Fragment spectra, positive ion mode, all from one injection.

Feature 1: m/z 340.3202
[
340.3208 → 298 C21H42NO2+ (precursor)
298.3061 → 60
297.3000 → 244
296.2946 → 1000 C19H38NO+ loss of C2H4O
268.2988 → 55 C18H38N+ loss of C3H4O2
114.0915 → 74 C6H12NO+
98.0566 → 48
]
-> Tentative composition C21H42NO2+. tR 32.1 min.

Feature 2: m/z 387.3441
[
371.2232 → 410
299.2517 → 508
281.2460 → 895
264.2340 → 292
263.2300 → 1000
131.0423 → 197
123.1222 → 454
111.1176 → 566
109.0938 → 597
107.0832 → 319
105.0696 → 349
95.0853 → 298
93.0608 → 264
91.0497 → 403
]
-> Small ions: 111.1176 C8H15+. tR 30.7 min.

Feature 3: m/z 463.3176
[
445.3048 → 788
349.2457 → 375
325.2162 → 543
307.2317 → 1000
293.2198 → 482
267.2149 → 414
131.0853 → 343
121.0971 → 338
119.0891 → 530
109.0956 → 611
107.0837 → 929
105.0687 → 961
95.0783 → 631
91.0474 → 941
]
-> Precursor loses H2O to 445.3048. tR 30.8 min.

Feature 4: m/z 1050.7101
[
1050.7004 → 1000 C54H96N7O13+ (precursor)
685.4399 → 141
555.3482 → 48
498.3506 → 57
497.3550 → 164
479.3478 → 144
442.2736 → 51
441.2681 → 173
423.2582 → 50
385.3209 → 48 C25H41N2O+
384.2705 → 161
366.2617 → 182
342.2005 → 120
328.1877 → 168
]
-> Likely Surfactin D, CC(C)CCCCCCCCCCC1CC(=O)NC(CCC(=O)O)C(=O)NC(CC(C)C)C(=O)NC(CC(C)C)C(=O)NC(C(C)C)C(=O)NC(CC(=O)O)C(=O)NC(CC(C)C)C(=O)NC(CC(C)C)C(=O)O1 or a close isomer (C54H95N7O13, [M+H]+). tR 32.4 min.
Structure candidates for C54H95N7O13 [M+H]+, most likely first: Surfactin D, CC(C)CCCCCCCCCCC1CC(=O)NC(CCC(=O)O)C(=O)NC(CC(C)C)C(=O)NC(CC(C)C)C(=O)NC(C(C)C)C(=O)NC(CC(=O)O)C(=O)NC(CC(C)C)C(=O)NC(CC(C)C)C(=O)O1, p=0.14; CCCCCCCCCCCCCC1CC(=O)NC(CCC(=O)O)C(=O)NC(CC(C)C)C(=O)NC(CC(C)C)C(=O)NC(CC(C)C)C(=O)NC(CC(=O)O)C(=O)NC(CC(C)C)C(=O)NC(C(C)C)C(=O)O1, p=0.11; CCC(C)CCCCCCCCC1CC(=O)NC(CCC(=O)OC)C(=O)NC(CC(C)C)C(=O)NC(CC(C)C)C(=O)NC(C(C)C)C(=O)NC(CC(=O)O)C(=O)NC(CC(C)C)C(=O)NC(C(C)CC)C(=O)O1, p=0.03; none of these, p=0.72

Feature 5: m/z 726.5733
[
726.5692 → 1000 C38H80NO11+ (precursor)
711.5488 → 41
710.5437 → 191
709.5405 → 401 C38H77O11+ loss of NH3
459.2768 → 51 C20H43O11+
383.3485 → 44 C24H47O3+
339.3209 → 39 C22H43O2+
309.1925 → 18
133.0839 → 29
]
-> Tentative composition C38H80NO11+. tR 33.0 min.

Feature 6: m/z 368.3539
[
325.3284 → 116
324.3218 → 1000 C21H42NO+ loss of C2H4O
]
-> Tentative composition C23H46NO2+. tR 34.9 min.

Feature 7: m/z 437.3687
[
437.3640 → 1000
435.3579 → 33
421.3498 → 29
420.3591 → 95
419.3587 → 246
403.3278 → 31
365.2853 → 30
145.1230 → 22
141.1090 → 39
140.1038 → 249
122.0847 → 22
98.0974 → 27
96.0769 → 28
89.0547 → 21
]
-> Precursor loses H2O to 419.3587. Small ions: 98.0974 C6H12N+. tR 30.5 min.

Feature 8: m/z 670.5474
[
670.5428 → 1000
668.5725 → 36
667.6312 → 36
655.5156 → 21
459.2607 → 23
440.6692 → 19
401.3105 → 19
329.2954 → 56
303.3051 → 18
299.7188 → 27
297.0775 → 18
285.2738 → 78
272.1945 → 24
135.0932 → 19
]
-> Not annotated. tR 33.8 min.

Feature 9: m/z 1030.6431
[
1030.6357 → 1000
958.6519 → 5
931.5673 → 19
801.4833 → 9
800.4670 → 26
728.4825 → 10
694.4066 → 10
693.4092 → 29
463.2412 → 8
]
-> Ion C51H89N7NaO13+, likely [M+Na]+ of C51H89N7O13; structure open. tR 30.7 min.
Structure candidates for C51H89N7O13 [M+Na]+, most likely first: Surfactin A, CC(C)CCCCCCCC1CC(=O)NC(CCC(=O)O)C(=O)NC(CC(C)C)C(=O)NC(CC(C)C)C(=O)NC(C(C)C)C(=O)NC(CC(=O)O)C(=O)NC(CC(C)C)C(=O)NC(CC(C)C)C(=O)O1, p=0.30; Digyalipopeptide A, CC(C)CCCCCCCCCC1CC(=O)NC(CCC(=O)O)C(=O)NC(C(C)C)C(=O)NC(CC(=O)O)C(=O)NC(CC(C)C)C(=O)NC(C(C)C)C(=O)NC(CC(C)C)C(=O)NC(C(C)C)C(=O)O1, p=0.03; none of these, p=0.67

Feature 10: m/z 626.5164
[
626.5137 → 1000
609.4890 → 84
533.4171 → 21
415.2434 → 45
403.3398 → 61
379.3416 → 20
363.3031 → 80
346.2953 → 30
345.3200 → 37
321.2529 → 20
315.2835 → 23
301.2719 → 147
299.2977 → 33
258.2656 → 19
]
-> Precursor loses NH3 to 609.4890. tR 33.5 min.

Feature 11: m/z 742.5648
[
742.5616 → 544 C38H80NO12+ (precursor)
740.5483 → 104
728.5450 → 46 C37H78NO12+ loss of CH2
727.5459 → 77
726.5344 → 64 C37H76NO12+ loss of CH4
725.5358 → 185 C38H77O12+ loss of NH3
312.2962 → 248
311.2903 → 1000 C20H39O2+
]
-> Tentatively CCCCCCCCCCCCCCCCCC(=O)OCCOCCOCCOCCOCCOCCOCCOCCOCCOCCO or a related isomer (C38H76O12, [M+NH4]+). Likely class: Fatty Acyls. A better scan would help confirm this. tR 33.3 min.
Structure candidates for C38H76O12 [M+NH4]+, most likely first: CCCCCCCCCCCCCCCCCC(=O)OCCOCCOCCOCCOCCOCCOCCOCCOCCOCCO, p=0.57; none of these, p=0.43

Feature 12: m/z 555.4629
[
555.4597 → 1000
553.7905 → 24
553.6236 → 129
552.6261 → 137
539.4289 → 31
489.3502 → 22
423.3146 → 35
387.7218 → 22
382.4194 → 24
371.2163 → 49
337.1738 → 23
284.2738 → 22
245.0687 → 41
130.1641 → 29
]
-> Tentative composition C33H63O6+. tR 34.1 min.

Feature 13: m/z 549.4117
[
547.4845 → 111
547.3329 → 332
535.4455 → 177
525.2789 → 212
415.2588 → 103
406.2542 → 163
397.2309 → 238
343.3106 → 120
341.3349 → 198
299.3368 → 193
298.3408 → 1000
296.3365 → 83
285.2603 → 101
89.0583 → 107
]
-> Small ions: 89.0583 C4H9O2+. tR 34.9 min.

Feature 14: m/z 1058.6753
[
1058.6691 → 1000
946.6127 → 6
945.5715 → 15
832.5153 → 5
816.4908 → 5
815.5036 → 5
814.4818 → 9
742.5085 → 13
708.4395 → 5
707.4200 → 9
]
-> Ion C53H93N7NaO13+, likely [M+Na]+ of C53H93N7O13; structure open. Likely class: Peptidomimetics. tR 31.7 min.

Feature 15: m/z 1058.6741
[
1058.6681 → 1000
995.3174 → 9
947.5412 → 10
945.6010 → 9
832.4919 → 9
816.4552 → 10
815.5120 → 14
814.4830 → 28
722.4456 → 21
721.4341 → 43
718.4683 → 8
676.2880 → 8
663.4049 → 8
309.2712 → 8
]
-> Tentatively CCC(C)CCCCCCCCC1CC(O)=NC(CCC(=O)O)C(O)=NC(CC(C)C)C(O)=NC(CC(C)C)C(O)=NC(C(C)C)C(O)=NC(CC(=O)O)C(O)=NC(CC(C)C)C(O)=NC(CC(C)C)C(=O)O1 or a related isomer (C53H93N7O13, [M+Na]+). Likely class: Peptidomimetics. tR 30.6 min.
Structure candidates for C53H93N7O13 [M+Na]+, most likely first: Surfactin C, CC(C)CCCCCCCCCC1CC(O)=NC(CCC(=O)O)C(O)=NC(CC(C)C)C(O)=NC(CC(C)C)C(O)=NC(C(C)C)C(O)=NC(CC(=O)O)C(O)=NC(CC(C)C)C(O)=NC(CC(C)C)C(=O)O1, p=0.30; CCC(C)CCCCCCCCC1CC(O)=NC(CCC(=O)O)C(O)=NC(CC(C)C)C(O)=NC(CC(C)C)C(O)=NC(C(C)C)C(O)=NC(CC(=O)O)C(O)=NC(CC(C)C)C(O)=NC(CC(C)C)C(=O)O1, p=0.04; none of these, p=0.66

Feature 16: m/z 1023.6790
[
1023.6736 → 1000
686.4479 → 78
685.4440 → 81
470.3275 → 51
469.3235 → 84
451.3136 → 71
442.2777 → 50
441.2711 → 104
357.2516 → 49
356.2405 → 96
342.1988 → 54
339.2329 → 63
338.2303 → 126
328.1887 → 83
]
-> Likely Surfactin B, CC(C)CCCCCCCCC1CC(=O)NC(CCC(=O)O)C(=O)NC(CC(C)C)C(=O)NC(CC(C)C)C(=O)NC(C(C)C)C(=O)NC(CC(=O)O)C(=O)NC(CC(C)C)C(=O)NC(CC(C)C)C(=O)O1 or a close isomer (C52H91N7O13, [M+H]+). Likely class: Peptidomimetics. The selected precursor is its M+1 isotope peak. tR 30.3 min.

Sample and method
Source: Bacillus velezensis
Acquired on: micrOTOF-Q II
Study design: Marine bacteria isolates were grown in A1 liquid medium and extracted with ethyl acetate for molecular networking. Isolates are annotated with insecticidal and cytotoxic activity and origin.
Extract: ethyl acetate
Medium: A1 liquid medium
Material: bacterial culture extract
Method: C18 reverse phase, ESI positive, micrOTOF-Q II
Insecticidal activity class: C
Project: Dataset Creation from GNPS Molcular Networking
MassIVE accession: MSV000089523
